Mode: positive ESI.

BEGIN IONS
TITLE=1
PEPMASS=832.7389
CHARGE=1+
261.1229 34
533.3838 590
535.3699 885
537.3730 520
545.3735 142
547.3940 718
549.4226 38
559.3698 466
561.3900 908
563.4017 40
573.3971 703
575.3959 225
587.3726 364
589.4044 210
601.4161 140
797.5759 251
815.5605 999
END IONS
Tentative composition C52H98NO6+. Much of the strong signal is not assigned to this ion. RT = 26.8 min

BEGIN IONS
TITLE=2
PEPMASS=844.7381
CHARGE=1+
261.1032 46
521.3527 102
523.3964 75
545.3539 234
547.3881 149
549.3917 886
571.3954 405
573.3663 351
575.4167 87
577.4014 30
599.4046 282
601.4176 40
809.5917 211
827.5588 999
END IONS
Tentative composition C53H98NO6+. This scan alone may not settle the call. Much of the strong signal is not assigned to this ion. RT = 26.8 min

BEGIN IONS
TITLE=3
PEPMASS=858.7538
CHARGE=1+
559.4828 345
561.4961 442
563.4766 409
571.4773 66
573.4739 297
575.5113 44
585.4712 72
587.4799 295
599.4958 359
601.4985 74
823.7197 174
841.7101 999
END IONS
Composition C54H100NO6+; not identified further. This scan alone may not settle the call. RT = 26.8 min

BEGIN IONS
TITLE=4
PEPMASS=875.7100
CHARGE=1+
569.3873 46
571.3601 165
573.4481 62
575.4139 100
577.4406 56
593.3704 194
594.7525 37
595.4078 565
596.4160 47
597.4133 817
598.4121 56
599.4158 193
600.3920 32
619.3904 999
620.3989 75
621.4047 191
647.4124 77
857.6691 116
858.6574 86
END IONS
Composition C55H96NaO6+; not identified further. This scan alone may not settle the call. RT = 26.8 min

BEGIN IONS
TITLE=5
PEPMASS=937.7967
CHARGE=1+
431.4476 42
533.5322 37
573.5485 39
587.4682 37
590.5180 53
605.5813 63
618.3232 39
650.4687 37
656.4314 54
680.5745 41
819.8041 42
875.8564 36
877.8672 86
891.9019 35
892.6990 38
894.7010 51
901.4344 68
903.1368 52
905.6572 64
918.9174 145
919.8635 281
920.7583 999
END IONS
Tentative composition C59H105N2O6+. This ion alone may not settle the call. RT = 26.9 min

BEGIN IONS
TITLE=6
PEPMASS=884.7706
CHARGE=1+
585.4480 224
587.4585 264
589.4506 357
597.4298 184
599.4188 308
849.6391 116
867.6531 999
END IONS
Tentative composition C56H102NO6+. Much of the strong signal is not assigned to this ion. RT = 26.9 min

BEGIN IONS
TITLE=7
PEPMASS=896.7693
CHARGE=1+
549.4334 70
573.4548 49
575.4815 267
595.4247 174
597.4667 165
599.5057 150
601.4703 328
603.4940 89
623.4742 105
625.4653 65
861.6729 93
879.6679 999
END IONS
Composition C57H102NO6+; not identified further. Much of the strong signal is not assigned to this ion. RT = 26.9 min

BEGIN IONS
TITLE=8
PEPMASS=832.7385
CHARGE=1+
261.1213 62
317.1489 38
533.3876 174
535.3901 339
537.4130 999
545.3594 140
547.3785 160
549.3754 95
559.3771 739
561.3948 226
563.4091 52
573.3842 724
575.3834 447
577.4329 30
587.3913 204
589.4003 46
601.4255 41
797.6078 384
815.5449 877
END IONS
Tentative composition C52H98NO6+. RT = 26.9 min

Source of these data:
Sample origin: Homo sapiens
MS platform: LTQ Velos ETD
Method: LC-MS/MS lipidomics positive mode
Material: blood plasma
Clinical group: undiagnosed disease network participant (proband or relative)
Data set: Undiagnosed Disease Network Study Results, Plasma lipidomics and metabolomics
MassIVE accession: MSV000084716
